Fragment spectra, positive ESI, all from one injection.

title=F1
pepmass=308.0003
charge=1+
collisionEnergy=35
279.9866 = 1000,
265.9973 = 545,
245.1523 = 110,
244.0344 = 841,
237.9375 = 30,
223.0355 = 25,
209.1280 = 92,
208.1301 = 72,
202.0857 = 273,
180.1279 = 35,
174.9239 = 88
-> Reads as inorganic or metal-containing ion. This scan alone may not settle the call. Observed at 56.2 min.

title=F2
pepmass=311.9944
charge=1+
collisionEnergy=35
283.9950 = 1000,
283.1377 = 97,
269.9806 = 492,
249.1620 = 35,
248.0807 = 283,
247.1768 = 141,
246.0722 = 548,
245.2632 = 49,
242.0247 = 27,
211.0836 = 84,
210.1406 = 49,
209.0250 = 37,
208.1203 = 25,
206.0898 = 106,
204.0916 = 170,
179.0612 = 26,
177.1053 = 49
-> Reads as inorganic or metal-containing ion. This scan alone may not settle the call. Observed at 56.2 min.

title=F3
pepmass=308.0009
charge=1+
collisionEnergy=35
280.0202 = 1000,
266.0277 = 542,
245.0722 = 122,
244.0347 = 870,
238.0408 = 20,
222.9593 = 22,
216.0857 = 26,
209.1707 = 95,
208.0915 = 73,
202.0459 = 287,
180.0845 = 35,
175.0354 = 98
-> Reads as inorganic or metal-containing ion. This scan alone may not settle the call. Observed at 56.2 min.

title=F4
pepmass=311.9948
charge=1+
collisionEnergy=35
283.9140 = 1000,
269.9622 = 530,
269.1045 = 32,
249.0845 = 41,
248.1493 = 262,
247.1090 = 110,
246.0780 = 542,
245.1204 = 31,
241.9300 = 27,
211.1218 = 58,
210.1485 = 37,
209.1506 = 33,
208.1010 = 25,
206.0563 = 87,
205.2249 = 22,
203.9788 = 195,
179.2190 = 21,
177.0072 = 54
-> Reads as inorganic or metal-containing ion. This scan alone may not settle the call. Observed at 56.2 min.

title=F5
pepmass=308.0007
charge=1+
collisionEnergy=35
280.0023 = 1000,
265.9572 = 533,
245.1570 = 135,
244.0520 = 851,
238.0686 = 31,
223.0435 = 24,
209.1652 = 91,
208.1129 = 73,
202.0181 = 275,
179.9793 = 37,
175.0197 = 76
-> Reads as inorganic or metal-containing ion. This scan alone may not settle the call. Observed at 56.3 min.

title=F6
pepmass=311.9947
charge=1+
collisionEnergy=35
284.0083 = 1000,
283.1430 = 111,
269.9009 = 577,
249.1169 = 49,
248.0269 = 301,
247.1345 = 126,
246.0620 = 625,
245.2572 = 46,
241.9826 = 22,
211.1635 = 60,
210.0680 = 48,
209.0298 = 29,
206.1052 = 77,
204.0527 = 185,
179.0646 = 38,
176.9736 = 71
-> Reads as inorganic or metal-containing ion. This scan alone may not settle the call. Observed at 56.3 min.

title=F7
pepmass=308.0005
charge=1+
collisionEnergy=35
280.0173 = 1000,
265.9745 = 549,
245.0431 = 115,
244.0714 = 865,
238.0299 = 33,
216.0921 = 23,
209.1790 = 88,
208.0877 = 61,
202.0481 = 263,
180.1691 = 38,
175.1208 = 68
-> Reads as inorganic or metal-containing ion. This scan alone may not settle the call. Observed at 56.3 min.

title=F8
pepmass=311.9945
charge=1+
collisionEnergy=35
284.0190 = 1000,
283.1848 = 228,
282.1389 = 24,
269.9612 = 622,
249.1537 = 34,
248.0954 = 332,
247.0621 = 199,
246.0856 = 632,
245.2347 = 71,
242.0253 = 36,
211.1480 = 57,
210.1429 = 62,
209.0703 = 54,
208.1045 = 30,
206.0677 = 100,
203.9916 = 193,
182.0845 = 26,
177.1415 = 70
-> Reads as inorganic or metal-containing ion. This scan alone may not settle the call. Observed at 56.3 min.

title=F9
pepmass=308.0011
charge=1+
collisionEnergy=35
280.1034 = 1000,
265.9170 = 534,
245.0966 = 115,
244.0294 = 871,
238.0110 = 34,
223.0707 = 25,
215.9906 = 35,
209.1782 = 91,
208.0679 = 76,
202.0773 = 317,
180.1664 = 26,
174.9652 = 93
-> Reads as inorganic or metal-containing ion. This scan alone may not settle the call. Observed at 56.3 min.

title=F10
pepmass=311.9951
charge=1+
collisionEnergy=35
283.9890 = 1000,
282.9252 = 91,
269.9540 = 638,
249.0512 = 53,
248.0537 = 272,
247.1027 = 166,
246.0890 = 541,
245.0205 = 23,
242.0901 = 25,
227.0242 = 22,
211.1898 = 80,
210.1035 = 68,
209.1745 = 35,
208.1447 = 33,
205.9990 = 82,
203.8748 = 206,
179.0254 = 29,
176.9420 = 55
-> Reads as inorganic or metal-containing ion. This scan alone may not settle the call. Observed at 56.3 min.

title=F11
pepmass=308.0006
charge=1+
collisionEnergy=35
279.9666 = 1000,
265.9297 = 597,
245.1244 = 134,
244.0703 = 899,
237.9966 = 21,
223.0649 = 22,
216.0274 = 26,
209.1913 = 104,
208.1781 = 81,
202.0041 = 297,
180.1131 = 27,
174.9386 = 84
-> Reads as inorganic or metal-containing ion. Observed at 56.3 min.

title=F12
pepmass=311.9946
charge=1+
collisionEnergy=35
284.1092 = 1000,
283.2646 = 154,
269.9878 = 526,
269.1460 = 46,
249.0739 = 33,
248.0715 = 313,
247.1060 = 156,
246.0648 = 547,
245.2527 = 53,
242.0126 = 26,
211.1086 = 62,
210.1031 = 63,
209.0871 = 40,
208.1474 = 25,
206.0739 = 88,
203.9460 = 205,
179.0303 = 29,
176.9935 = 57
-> Reads as inorganic or metal-containing ion. This scan alone may not settle the call. Observed at 56.3 min.

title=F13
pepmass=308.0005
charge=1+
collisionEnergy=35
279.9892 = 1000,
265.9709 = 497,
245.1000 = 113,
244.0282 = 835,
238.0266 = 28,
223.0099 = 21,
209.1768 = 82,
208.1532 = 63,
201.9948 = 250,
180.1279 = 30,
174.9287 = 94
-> Reads as inorganic or metal-containing ion. This scan alone may not settle the call. Observed at 56.4 min.

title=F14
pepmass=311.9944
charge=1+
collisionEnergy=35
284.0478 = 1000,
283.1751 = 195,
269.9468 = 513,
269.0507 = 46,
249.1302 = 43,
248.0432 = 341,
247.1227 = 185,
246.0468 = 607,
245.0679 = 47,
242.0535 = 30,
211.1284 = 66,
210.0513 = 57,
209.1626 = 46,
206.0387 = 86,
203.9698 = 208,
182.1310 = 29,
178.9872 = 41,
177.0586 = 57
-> Reads as inorganic or metal-containing ion. This scan alone may not settle the call. Observed at 56.4 min.

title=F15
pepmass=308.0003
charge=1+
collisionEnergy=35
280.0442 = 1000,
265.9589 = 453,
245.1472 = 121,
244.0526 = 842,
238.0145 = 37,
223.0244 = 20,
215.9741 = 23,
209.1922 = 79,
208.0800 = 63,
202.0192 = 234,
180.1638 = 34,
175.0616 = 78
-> Reads as inorganic or metal-containing ion. This scan alone may not settle the call. Observed at 56.4 min.

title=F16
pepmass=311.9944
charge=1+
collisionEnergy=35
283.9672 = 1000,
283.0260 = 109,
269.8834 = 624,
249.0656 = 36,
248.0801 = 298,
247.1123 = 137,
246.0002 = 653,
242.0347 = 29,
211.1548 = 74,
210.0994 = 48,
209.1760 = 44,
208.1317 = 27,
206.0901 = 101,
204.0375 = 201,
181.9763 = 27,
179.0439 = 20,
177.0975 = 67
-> Reads as inorganic or metal-containing ion. This scan alone may not settle the call. Observed at 56.4 min.

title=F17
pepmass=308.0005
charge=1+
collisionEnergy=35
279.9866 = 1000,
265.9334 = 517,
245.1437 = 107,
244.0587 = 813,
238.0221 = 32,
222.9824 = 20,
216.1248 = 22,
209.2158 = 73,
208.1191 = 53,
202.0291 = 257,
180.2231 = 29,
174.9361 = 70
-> Reads as inorganic or metal-containing ion. This scan alone may not settle the call. Observed at 56.4 min.

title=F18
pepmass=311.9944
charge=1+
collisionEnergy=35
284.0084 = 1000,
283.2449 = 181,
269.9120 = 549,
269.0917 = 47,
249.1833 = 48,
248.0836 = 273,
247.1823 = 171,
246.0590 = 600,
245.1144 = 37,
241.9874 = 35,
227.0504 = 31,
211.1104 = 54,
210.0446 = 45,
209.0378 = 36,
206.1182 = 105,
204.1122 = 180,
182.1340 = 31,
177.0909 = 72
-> Reads as inorganic or metal-containing ion. This scan alone may not settle the call. Observed at 56.4 min.

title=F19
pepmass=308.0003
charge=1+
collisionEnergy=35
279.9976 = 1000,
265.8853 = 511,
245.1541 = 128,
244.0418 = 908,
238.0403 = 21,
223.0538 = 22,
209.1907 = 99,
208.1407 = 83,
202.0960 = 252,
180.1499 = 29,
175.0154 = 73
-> Reads as inorganic or metal-containing ion. This scan alone may not settle the call. Observed at 56.4 min.

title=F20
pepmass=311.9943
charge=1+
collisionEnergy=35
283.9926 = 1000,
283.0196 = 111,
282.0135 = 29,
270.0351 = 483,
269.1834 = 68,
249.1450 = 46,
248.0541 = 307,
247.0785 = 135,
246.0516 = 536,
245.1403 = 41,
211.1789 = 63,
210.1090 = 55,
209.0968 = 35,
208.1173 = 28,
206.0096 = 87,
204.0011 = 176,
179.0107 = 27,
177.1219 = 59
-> Reads as inorganic or metal-containing ion. This scan alone may not settle the call. Observed at 56.4 min.

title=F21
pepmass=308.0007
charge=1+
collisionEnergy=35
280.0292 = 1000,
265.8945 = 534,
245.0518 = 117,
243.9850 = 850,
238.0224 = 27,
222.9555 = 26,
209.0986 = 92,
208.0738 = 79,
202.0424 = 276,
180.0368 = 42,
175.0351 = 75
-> Reads as inorganic or metal-containing ion. This scan alone may not settle the call. Observed at 56.5 min.

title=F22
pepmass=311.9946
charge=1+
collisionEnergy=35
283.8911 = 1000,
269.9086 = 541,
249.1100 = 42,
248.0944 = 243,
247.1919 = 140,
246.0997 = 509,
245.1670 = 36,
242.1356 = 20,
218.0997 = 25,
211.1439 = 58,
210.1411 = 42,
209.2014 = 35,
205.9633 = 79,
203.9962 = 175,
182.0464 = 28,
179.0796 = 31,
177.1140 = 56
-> Reads as inorganic or metal-containing ion. This scan alone may not settle the call. Observed at 56.5 min.

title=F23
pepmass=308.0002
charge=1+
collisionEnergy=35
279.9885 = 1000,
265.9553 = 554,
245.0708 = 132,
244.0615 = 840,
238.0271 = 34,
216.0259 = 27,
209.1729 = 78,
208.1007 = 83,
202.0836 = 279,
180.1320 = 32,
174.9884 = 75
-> Reads as inorganic or metal-containing ion. This scan alone may not settle the call. Observed at 56.5 min.

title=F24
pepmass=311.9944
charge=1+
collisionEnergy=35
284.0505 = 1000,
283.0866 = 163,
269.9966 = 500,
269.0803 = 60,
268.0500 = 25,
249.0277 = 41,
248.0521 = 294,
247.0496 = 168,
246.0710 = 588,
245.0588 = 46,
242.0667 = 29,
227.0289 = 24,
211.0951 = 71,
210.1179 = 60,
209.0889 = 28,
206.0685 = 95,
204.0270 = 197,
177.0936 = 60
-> Reads as inorganic or metal-containing ion. This scan alone may not settle the call. Observed at 56.5 min.

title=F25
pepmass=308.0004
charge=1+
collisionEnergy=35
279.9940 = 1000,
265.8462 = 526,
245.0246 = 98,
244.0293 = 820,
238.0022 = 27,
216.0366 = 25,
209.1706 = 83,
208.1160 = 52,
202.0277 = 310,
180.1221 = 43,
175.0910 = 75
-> Reads as inorganic or metal-containing ion. This scan alone may not settle the call. Observed at 56.5 min.

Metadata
Species named by the depositors: Brassica oleracea var. capitata
MS platform: LTQ-FT (Thermo Fisher Scientific)
Sample: tissue: leaf; cultivar: Hatukoi; organism: Brassica oleracea var. capitata
Dataset: Comparison of leaf metabolites among cabbage varieties
Accession: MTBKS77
